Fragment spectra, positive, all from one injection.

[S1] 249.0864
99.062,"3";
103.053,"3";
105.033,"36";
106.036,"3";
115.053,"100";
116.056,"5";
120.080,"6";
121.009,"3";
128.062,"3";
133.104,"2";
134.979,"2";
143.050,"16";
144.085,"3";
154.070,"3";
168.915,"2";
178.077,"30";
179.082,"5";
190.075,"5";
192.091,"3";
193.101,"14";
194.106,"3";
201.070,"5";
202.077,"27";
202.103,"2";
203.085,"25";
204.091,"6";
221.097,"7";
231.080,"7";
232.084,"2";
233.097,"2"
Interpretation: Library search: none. Candidate ion formulas, none certain: C17H13O2+ (82% of fragment height). Observed at 525 s.

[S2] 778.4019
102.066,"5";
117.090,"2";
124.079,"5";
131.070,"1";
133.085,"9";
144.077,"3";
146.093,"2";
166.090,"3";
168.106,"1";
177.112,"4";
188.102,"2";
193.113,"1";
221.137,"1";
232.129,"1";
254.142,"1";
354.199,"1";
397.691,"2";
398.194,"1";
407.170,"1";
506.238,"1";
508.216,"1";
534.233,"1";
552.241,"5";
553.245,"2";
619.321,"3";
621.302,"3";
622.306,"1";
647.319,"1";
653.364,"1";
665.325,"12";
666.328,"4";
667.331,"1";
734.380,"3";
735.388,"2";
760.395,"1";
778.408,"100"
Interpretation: Tentatively CCC(C)C1NC(=O)C(C(C)C)NC(=O)C(C(C)O)NC(=O)C(Cc2c[nH]c3ccccc23)NC(=O)C(NC(C)=O)C(C)OC(=O)C(CC(C)C)NC1=O or a related isomer (C38H57N7O9, [M+Na]+). This ion alone may not settle the call. Observed at 489 s.
Fragment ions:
  m/z 778.408 C38H57N7NaO9+ precursor
  m/z 760.395 C38H55N7NaO8+ loss of H2O
  m/z 254.142 C7H20N5O5+
  m/z 131.070 C6H11O3+
  m/z 117.090 C6H13O2+
  m/z 102.066 C3H8N3O+

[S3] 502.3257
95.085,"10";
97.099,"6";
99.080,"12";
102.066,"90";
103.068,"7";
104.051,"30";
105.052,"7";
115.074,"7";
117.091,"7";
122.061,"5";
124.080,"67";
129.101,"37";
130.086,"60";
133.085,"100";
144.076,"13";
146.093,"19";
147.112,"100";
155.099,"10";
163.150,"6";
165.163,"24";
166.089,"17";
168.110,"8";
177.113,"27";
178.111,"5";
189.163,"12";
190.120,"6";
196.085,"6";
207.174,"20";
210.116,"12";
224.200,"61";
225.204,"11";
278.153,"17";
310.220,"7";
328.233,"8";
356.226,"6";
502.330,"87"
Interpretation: Likely formula C25H47N3O5S ([M+H]+, ion C25H48N3O5S+). Class: Carboxylic acids and derivatives. Observed at 486 s.
Structure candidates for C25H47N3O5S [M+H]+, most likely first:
  CCCCC=CCCCCCC(O)CC(=O)NC(CCSC)C(=O)NC(CCCCN)C(=O)O (in silico), p=0.10
  something else, p=0.90
Fragment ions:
  m/z 502.330 C25H48N3O5S+ precursor
  m/z 356.226 C19H34NO3S+ loss of C6H14N2O2
  m/z 310.220 C18H32NOS+ loss of C7H16N2O4
  m/z 278.153 C11H24N3O3S+
  m/z 224.200 C14H26NO+
  m/z 210.116 C8H20NO3S+
  m/z 207.174 C14H23O+
  m/z 196.085 C12H10N3+
  m/z 190.120 C12H16NO+
  m/z 189.163 C14H21+
  m/z 166.089 C6H16NO2S+
  m/z 165.163 C12H21+
  m/z 147.112 C6H15N2O2+
  m/z 144.076 C5H10N3O2+
  m/z 130.086 C6H12NO2+
  m/z 129.101 C6H13N2O+
  m/z 117.091 C6H13O2+
  m/z 115.074 C6H11O2+
  m/z 104.051 C4H10NS+
  m/z 102.066 C3H8N3O+
  m/z 99.080 C6H11O+
  m/z 97.099 C7H13+
  m/z 95.085 C7H11+

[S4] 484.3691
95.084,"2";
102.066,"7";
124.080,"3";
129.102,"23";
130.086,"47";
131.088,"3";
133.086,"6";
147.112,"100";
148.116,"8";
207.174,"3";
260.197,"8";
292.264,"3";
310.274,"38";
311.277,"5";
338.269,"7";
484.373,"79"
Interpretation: Likely formula C26H49N3O5 ([M+H]+, ion C26H50N3O5+). Observed at 499 s.
Fragment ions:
  m/z 484.373 C26H50N3O5+ precursor
  m/z 338.269 C20H36NO3+ loss of C6H14N2O2
  m/z 310.274 C19H36NO2+ loss of C7H14N2O3
  m/z 147.112 C6H15N2O2+
  m/z 130.086 C6H12NO2+
  m/z 129.102 C6H13N2O+
  m/z 102.066 C3H8N3O+

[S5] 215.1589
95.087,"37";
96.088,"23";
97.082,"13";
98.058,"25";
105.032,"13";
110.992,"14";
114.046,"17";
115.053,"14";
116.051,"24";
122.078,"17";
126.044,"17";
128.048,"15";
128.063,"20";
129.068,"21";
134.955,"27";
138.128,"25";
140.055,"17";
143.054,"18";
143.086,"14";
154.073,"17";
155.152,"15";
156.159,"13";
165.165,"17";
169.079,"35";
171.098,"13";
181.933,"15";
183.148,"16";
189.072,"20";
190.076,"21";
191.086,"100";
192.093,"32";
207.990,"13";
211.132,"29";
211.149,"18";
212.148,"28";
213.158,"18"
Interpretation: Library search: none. Formula: undetermined. Low-mass fragments fit 155.152 C9H19N2+, 138.128 C9H16N+, 95.087 C7H11+. Observed at 514 s.

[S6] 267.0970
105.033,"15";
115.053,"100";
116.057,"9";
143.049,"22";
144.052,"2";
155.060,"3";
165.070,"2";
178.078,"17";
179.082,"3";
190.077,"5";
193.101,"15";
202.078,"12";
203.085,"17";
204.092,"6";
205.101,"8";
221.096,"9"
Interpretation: Best ion formula, uncertain: C17H15O3+. This scan alone may not settle the call. Observed at 523 s.
Fragment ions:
  m/z 221.096 C16H13O+ loss of CH2O2
  m/z 205.101 C16H13+ loss of CH2O3
  m/z 203.085 C16H11+ loss of CH2O2 + H2O
  m/z 193.101 C15H13+ loss of C2H2O3
  m/z 143.049 C10H7O+ loss of C7H8O2
  m/z 115.053 C9H7+ loss of C8H8O3
  m/z 105.033 C7H5O+ loss of C10H10O2

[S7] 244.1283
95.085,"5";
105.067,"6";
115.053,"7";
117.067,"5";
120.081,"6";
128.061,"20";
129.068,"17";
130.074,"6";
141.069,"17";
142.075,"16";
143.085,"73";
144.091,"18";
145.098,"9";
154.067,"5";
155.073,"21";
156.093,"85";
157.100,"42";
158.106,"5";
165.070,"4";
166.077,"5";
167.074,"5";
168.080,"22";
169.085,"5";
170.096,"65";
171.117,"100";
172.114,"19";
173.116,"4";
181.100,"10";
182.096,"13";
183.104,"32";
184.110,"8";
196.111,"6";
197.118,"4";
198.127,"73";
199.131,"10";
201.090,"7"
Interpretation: Likely formula C15H17NO2 ([M+H]+, ion C15H18NO2+). Observed at 509 s.
Fragment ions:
  m/z 201.090 C13H13O2+ loss of C2H5N
  m/z 198.127 C14H16N+ loss of CH2O2
  m/z 196.111 C14H14N+ loss of CH4O2
  m/z 184.110 C13H14N+ loss of C2H4O2
  m/z 182.096 C13H12N+ loss of C2H6O2
  m/z 181.100 C14H13+ loss of CH5NO2
  m/z 171.117 C13H15+ loss of C2H3NO2
  m/z 170.096 C12H12N+ loss of C3H6O2
  m/z 168.080 C12H10N+ loss of C3H8O2
  m/z 165.070 C13H9+ loss of C2H9NO2
  m/z 157.100 C12H13+ loss of C3H5NO2
  m/z 143.085 C11H11+ loss of C4H7NO2
  m/z 141.069 C11H9+ loss of C4H9NO2
  m/z 129.068 C10H9+ loss of C5H9NO2
  m/z 120.081 C8H10N+ loss of C7H8O2
  m/z 117.067 C9H9+ loss of C6H9NO2
  m/z 115.053 C9H7+ loss of C6H11NO2
  m/z 95.085 C7H11+ loss of C8H7NO2

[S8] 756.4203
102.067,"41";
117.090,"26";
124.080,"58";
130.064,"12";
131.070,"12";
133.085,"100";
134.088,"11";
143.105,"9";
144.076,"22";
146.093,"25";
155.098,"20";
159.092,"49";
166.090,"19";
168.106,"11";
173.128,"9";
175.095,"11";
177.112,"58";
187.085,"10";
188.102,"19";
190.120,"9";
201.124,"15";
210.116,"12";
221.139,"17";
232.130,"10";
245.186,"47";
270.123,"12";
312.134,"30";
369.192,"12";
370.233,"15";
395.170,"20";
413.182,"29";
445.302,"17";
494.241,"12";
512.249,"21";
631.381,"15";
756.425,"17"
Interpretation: Tentatively CCC(C)C1NC(=O)C(C(C)C)NC(=O)C(C(C)O)NC(=O)C(Cc2c[nH]c3ccccc23)NC(=O)C(NC(C)=O)C(C)OC(=O)C(CC(C)C)NC1=O or a related isomer (C38H57N7O9, [M+H]+). This scan alone may not settle the call. Observed at 492 s.
Structure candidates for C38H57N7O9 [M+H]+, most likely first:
  CCC(C)C1NC(=O)C(C(C)C)NC(=O)C(C(C)O)NC(=O)C(Cc2c[nH]c3ccccc23)NC(=O)C(NC(C)=O)C(C)OC(=O)C(CC(C)C)NC1=O, p=0.28
  something else, p=0.72
Fragment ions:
  m/z 756.425 C38H58N7O9+ precursor
  m/z 270.123 C15H16N3O2+
  m/z 201.124 C9H17N2O3+
  m/z 188.102 C7H14N3O3+
  m/z 187.085 C11H11N2O+
  m/z 173.128 C8H17N2O2+
  m/z 159.092 C10H11N2+
  m/z 144.076 C5H10N3O2+
  m/z 143.105 C8H15O2+
  m/z 131.070 C6H11O3+
  m/z 130.064 C9H8N+
  m/z 117.090 C6H13O2+
  m/z 102.067 C3H8N3O+

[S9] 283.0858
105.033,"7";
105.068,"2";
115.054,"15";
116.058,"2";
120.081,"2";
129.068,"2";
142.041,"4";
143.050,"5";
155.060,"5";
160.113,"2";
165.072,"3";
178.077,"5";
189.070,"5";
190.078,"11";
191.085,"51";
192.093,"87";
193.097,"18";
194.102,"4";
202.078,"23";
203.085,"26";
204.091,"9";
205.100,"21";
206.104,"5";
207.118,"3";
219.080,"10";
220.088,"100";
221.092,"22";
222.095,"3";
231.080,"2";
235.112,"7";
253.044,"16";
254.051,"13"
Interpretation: Probably not a sample metabolite as such: calcium adduct ion, CaC15H17NO2+. Observed at 519 s.

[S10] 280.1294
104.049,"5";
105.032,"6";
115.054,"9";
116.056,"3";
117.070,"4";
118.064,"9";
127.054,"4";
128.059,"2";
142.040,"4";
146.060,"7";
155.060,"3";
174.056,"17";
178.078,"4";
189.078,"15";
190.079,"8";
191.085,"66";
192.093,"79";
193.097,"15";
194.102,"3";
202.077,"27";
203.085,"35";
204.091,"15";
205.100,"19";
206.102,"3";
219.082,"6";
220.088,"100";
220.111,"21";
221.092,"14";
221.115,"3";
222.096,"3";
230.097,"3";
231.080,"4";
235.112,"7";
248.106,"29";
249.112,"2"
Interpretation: Probably not a sample metabolite as such: calcium adduct ion, CaC12H25O3Na+. Observed at 498 s.

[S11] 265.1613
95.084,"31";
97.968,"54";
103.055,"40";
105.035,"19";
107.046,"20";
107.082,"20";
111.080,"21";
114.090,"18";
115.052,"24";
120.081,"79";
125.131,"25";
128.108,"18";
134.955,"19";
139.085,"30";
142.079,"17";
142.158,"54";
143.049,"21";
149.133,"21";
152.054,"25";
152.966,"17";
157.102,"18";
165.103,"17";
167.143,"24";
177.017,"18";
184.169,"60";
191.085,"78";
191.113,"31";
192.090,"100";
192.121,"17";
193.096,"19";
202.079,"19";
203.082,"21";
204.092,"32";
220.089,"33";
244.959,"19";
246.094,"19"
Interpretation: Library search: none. Formula: undetermined. Low-mass fragments fit 149.133 C11H17+, 142.158 C9H20N+, 128.108 C7H14NO+, 125.131 C9H17+. Observed at 501 s.

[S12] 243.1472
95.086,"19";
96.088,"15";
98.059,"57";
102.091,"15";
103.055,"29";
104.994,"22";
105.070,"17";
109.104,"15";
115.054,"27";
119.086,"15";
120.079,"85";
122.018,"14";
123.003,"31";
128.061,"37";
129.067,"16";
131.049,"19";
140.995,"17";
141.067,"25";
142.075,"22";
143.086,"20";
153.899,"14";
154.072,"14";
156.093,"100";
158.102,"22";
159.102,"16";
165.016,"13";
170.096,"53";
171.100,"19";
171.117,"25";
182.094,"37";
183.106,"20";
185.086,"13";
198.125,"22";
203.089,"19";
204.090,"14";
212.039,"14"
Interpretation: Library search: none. Candidate ion formulas, none certain: C15H19N2O+ (75% of fragment height). If right, neutral C15H18N2O, [M+H]+. Assuming C15H19N2O+: assigned ions: 198.125 C14H16N+, 182.094 C13H12N+, 171.117 C13H15+, 170.096 C12H12N+, 143.086 C11H11+, 131.049 C9H7O+, 129.067 C10H9+, 120.079 C8H10N+, 119.086 C9H11+, 115.054 C9H7+, 105.070 C8H9+, 103.055 C8H7+, 102.091 C5H12NO+, 98.059 C5H8NO+, 95.086 C7H11+. Mass differences fit CH3NO to 198.125. Observed at 502 s.

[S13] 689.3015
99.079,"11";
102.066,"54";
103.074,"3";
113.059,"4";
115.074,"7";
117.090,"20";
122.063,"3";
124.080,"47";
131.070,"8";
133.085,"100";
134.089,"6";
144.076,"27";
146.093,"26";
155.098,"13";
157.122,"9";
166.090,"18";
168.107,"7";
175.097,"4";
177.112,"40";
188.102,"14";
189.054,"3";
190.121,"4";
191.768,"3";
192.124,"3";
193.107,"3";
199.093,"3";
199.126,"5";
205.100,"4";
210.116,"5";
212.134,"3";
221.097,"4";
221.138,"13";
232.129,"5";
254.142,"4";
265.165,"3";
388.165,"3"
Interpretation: Tentatively xeneprotide A, CC1OC(=O)C2CCCN2C(=O)C(Cc2c[nH]c3ccccc23)NC(=O)C(Cc2c[nH]c3ccccc23)NC(=O)C1NC(=O)Cc1ccccc1 or a related isomer (C39H40N6O6, [M+H]+). This scan alone may not settle the call. Observed at 526 s.
Structure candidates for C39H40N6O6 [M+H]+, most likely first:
  xeneprotide A, CC1OC(=O)C2CCCN2C(=O)C(Cc2c[nH]c3ccccc23)NC(=O)C(Cc2c[nH]c3ccccc23)NC(=O)C1NC(=O)Cc1ccccc1, p=0.66
  something else, p=0.34
Fragment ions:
  m/z 254.142 C7H20N5O5+
  m/z 210.116 C5H16N5O4+
  m/z 188.102 C7H14N3O3+
  m/z 157.122 C9H17O2+
  m/z 144.076 C5H10N3O2+
  m/z 131.070 C6H11O3+
  m/z 117.090 C6H13O2+
  m/z 115.074 C6H11O2+
  m/z 113.059 C6H9O2+
  m/z 102.066 C3H8N3O+
  m/z 99.079 C6H11O+

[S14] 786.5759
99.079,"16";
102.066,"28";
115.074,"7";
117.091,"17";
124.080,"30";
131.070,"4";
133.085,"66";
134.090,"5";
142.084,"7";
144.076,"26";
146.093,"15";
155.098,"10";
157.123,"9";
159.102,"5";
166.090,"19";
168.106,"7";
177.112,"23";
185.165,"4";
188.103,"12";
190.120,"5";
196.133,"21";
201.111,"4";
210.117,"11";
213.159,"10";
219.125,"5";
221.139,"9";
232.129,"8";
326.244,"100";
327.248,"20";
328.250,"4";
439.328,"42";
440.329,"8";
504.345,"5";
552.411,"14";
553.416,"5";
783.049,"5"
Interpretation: Likely formula C43H75N7O6 ([M+H]+, ion C43H76N7O6+). Class: Carboxylic acids and derivatives. This scan alone may not settle the call. Observed at 514 s.
Structure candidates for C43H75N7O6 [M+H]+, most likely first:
  CNC(C(=O)NC(C(=O)N(C)C(C(=O)N(C)C(C(=O)N(C)C(C(=O)N(C)C(C(=O)NCCc1ccccc1)C(C)C)C(C)C)C(C)C)C(C)C)C(C)C)C(C)C, p=0.23
  CC(C)C(N)C(=O)N(C)C(C(=O)N(C)C(C(=O)N(C)C(C(=O)N(C)C(C(=O)N(C)C(C(=O)NCCc1ccccc1)C(C)C)C(C)C)C(C)C)C(C)C)C(C)C (in silico), p=0.03
  something else, p=0.74
Fragment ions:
  m/z 213.159 C11H21N2O2+
  m/z 210.117 C5H16N5O4+
  m/z 196.133 C11H18NO2+
  m/z 190.120 C12H16NO+
  m/z 188.103 C7H14N3O3+
  m/z 185.165 C10H21N2O+
  m/z 159.102 C8H15O3+
  m/z 157.123 C9H17O2+
  m/z 144.076 C5H10N3O2+
  m/z 131.070 C6H11O3+
  m/z 117.091 C6H13O2+
  m/z 115.074 C6H11O2+
  m/z 102.066 C3H8N3O+
  m/z 99.079 C6H11O+

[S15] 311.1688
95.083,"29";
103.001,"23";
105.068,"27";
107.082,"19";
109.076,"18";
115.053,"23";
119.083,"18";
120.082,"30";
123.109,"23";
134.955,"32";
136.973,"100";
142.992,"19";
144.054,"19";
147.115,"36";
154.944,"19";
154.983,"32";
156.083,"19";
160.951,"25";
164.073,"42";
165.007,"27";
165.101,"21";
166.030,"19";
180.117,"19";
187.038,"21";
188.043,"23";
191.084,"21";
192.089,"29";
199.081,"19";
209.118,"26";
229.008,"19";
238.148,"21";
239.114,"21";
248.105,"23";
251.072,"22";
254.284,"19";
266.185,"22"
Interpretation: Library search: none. Formula: undetermined. Low-mass fragments fit 109.076 C6H9N2+, 103.001 C3H3O4+. Observed at 517 s.

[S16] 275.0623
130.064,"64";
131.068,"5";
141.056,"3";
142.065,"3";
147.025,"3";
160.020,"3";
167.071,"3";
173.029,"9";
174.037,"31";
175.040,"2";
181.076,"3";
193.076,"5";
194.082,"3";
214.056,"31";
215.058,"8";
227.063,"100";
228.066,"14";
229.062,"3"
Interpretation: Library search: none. Candidate ion formulas, none certain: C17H11N2S+ (93% of fragment height). Observed at 505 s.

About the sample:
Sample origin: Photorhabdus or Xenorhabdus
Mass spectrometer: impact
Study design: A screen of 114 Photorhabdus and Xenorhabdus strains from Thailand, each extracted with methanol after growth in two different media. The aim is to profile the secondary metabolites of the strains.
Preparation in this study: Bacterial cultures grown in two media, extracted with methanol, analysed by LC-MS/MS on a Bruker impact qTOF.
Method: Bruker impact qTOF LC-MS/MS
Material: bacterial culture extract
Extract: methanol
Project: PhotoXeno Thai screen
